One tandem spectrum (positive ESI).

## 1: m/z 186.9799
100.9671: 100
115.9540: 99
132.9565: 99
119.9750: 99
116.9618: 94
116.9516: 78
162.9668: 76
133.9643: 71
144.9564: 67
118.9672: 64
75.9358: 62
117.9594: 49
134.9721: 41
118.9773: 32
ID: Reads as inorganic or metal-containing ion. (p = 0.80). Retention 0.2 min.

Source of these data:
MS platform: Q Exactive
Sample: run type: pooled QC
Title: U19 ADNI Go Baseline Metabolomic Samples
